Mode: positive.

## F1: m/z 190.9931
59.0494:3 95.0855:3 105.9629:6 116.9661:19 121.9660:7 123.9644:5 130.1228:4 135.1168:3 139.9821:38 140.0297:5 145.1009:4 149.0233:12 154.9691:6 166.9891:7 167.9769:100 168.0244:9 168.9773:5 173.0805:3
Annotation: Reads as inorganic or metal-containing ion. It comes off at 1.2 min.

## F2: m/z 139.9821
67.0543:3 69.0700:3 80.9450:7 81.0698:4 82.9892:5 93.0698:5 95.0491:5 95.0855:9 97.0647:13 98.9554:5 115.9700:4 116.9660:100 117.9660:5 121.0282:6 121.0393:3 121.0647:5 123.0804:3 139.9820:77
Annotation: Unassigned. It comes off at 1.2 min.

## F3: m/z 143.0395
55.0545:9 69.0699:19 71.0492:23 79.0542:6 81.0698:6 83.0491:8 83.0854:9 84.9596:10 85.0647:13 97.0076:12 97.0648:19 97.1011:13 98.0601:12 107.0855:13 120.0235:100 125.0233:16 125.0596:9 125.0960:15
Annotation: By mass alone: 98.0601 C5H8NO+, 97.0648 C6H9O+, 83.0491 C5H7O+, 81.0698 C6H9+, 79.0542 C6H7+, 71.0492 C4H7O+, 69.0699 C5H9+. It comes off at 1.2 min.

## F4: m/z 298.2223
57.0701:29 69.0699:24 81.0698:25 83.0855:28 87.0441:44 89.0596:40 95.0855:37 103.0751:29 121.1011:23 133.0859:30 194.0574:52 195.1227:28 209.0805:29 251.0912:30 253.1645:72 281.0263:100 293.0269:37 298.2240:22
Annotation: Ion C13H32NO6+, likely [M+NH4]+ of C13H28O6; structure open. A better scan would help confirm this. It comes off at 1.2 min.
Fragment ions: 298.2240: C13H32NO6+ (precursor); 253.1645: C11H25O6+ (loss of C2H7N); 195.1227: C8H19O5+; 133.0859: C6H13O3+; 121.1011: C9H13+; 103.0751: C5H11O2+; 95.0855: C7H11+; 89.0596: C4H9O2+; 87.0441: C4H7O2+; 83.0855: C6H11+; 81.0698: C6H9+; 69.0699: C5H9+; 57.0701: C4H9+

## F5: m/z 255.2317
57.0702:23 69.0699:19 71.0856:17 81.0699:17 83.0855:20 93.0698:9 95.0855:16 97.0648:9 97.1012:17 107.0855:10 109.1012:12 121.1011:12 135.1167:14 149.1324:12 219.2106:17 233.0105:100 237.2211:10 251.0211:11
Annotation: Composition C16H31O2+; not identified further. It comes off at 1.2 min.
Fragment ions: 237.2211: C16H29O+ (loss of H2O); 219.2106: C16H27+ (loss of 2 H2O); 135.1167: C10H15+; 121.1011: C9H13+; 109.1012: C8H13+; 107.0855: C8H11+; 97.1012: C7H13+; 97.0648: C6H9O+; 95.0855: C7H11+; 93.0698: C7H9+; 83.0855: C6H11+; 81.0699: C6H9+; 71.0856: C5H11+; 69.0699: C5H9+; 57.0702: C4H9+

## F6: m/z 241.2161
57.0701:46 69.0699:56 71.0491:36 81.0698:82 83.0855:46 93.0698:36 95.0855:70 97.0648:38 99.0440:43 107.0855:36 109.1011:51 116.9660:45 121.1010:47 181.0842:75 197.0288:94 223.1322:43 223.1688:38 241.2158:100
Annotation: Composition C15H29O2+; not identified further. It comes off at 1.2 min.
Fragment ions: 241.2158: C15H29O2+ (precursor); 121.1010: C9H13+; 109.1011: C8H13+; 107.0855: C8H11+; 99.0440: C5H7O2+; 97.0648: C6H9O+; 95.0855: C7H11+; 93.0698: C7H9+; 83.0855: C6H11+; 81.0698: C6H9+; 71.0491: C4H7O+; 69.0699: C5H9+; 57.0701: C4H9+

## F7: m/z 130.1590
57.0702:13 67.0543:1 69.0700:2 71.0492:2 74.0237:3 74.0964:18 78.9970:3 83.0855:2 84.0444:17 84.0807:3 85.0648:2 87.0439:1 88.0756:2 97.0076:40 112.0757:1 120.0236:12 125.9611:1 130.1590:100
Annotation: Tentative composition C8H20N+. It comes off at 1.2 min.

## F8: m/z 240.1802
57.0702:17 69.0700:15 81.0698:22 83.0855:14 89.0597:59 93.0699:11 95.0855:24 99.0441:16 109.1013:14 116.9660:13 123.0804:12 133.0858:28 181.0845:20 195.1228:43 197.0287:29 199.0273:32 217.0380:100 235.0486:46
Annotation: Ion C10H26NO5+, likely [M+NH4]+ of C10H22O5; structure open. Some main peaks are unassigned, so the spectrum may be mixed. It comes off at 1.2 min.

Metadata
Instrument: Q Exactive
Run type: pooled QC
Method: C18 positive ESI Q Exactive Plus
Data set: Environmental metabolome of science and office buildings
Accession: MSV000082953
